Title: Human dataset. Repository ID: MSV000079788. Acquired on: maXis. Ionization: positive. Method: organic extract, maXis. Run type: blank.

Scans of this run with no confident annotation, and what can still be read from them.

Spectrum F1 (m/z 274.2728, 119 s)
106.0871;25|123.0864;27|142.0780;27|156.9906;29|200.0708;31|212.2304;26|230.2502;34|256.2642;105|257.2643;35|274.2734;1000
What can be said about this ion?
Ion formula probably C16H36NO2+.

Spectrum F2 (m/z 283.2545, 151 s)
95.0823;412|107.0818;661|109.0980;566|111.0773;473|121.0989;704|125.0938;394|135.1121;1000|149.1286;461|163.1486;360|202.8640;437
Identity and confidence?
Unknown.

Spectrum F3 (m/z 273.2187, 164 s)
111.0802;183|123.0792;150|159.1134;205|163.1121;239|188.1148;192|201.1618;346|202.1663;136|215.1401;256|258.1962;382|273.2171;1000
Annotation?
Not annotated.

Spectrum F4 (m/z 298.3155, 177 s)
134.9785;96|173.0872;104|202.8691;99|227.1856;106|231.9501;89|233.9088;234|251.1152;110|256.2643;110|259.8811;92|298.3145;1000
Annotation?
No annotation.

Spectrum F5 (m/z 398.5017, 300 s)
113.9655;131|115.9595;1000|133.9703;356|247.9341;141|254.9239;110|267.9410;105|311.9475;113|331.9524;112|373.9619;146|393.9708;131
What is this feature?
Reads as inorganic or metal-containing ion.

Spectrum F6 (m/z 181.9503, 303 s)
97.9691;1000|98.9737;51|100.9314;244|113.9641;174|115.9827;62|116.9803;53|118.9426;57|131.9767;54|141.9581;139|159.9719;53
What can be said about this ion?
Reads as inorganic or metal-containing ion.

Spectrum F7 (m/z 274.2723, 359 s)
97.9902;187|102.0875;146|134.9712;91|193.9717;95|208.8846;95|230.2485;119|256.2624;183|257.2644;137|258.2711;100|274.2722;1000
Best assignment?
Composition C16H36NO2+; not identified further. This scan alone may not settle the call.

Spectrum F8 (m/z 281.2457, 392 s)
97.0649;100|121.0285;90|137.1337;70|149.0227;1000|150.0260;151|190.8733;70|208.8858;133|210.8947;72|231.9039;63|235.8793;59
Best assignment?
Ion formula probably C18H33O2+. This spectrum alone may not be enough to confirm it. Much of the strong signal is not assigned to this ion.

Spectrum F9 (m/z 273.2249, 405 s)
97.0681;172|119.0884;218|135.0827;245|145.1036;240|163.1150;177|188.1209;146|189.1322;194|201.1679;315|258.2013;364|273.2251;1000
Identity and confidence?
No annotation.

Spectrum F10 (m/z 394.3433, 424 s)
115.9629;47|126.9686;23|134.0953;226 = C9H12N+|135.1012;26|158.9937;17|170.9950;38|173.0071;23|322.2510;36 = C23H32N+ (C5H12 lost)|323.2564;50|394.3430;1000 = C28H44N+ (precursor)
What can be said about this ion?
Tentatively DODPA, CC(C)(C)CC(C)(C)c1ccc(Nc2ccc(C(C)(C)CC(C)(C)C)cc2)cc1 (C28H43N, [M+H]+).
Possible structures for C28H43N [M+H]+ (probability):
  DODPA, CC(C)(C)CC(C)(C)c1ccc(Nc2ccc(C(C)(C)CC(C)(C)C)cc2)cc1 52%
  none of these 48%

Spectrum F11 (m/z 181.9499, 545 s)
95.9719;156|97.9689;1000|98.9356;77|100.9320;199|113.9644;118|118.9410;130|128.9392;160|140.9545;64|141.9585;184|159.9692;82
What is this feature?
Reads as inorganic or metal-containing ion.

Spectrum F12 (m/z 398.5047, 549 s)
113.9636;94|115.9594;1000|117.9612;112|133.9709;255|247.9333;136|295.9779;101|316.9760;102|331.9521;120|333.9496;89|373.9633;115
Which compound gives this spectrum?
Reads as inorganic or metal-containing ion. This scan alone may not settle the call.

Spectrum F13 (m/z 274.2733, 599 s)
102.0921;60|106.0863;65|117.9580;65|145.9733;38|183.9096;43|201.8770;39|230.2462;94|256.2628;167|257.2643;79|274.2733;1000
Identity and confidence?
Composition C16H36NO2+; not identified further.

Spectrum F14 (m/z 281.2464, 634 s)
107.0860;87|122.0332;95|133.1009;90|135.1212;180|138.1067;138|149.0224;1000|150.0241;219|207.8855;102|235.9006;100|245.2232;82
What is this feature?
Ion formula probably C18H33O2+. This scan alone may not settle the call. Much of the strong signal is not assigned to this ion.

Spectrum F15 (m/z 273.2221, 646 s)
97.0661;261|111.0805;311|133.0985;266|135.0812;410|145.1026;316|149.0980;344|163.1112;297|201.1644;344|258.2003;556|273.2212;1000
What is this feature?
Ion formula probably C19H29O+.
